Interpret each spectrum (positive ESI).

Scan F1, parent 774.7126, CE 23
strong (>30%): 369.352 [C27H45+]
medium (5-30%): 100.903 134.090 525.617
-> Probably CE 26:4, C53H88O2, as [M+NH4]+. Eluted at 13.2 min.

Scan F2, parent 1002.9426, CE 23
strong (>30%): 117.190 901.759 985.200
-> Tentative composition C64H124NO6+. A better scan would help confirm this. Some main peaks are unassigned, so the spectrum may be mixed. Eluted at 13.1 min.

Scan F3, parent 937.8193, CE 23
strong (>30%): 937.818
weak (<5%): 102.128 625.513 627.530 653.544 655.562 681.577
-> Tentative composition C59H110NaO6+. Eluted at 13.1 min.

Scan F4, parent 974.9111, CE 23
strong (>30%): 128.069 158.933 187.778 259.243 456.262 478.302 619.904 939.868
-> Tentative composition C62H120NO6+. Eluted at 13.2 min.

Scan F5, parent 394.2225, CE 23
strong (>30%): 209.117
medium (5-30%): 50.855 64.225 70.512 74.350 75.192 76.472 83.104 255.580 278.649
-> Tentative composition C21H32NO6+. This ion alone may not settle the call. Eluted at 13.2 min.

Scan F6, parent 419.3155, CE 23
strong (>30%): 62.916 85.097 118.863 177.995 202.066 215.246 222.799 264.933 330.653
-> Tentative composition C26H43O4+. A better scan would help confirm this. Some main peaks are unassigned, so the spectrum may be mixed. The spectrum may be mixed. Eluted at 13.2 min.

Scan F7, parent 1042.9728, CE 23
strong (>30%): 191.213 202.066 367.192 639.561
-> Tentative composition C67H128NO6+. A better scan would help confirm this. Eluted at 13.2 min.

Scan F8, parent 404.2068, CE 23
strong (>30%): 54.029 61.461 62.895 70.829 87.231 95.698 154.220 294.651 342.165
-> Tentative composition C22H30NO6+. This ion alone may not settle the call. Some main peaks are unassigned, so the spectrum may be mixed. Eluted at 13.2 min.

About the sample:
Organism or sample type: Homo sapiens
Mass spectrometer: Thermo Orbitrap Exploris 240
Study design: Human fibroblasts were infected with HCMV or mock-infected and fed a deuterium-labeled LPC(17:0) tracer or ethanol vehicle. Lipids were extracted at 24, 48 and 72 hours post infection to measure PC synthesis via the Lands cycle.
Run details: treatment: HCMV infection (TB40/E-GFP); time: 72 hours post infection; material: cultured fibroblast cells; strain: HFF-hTERT fibroblasts
Data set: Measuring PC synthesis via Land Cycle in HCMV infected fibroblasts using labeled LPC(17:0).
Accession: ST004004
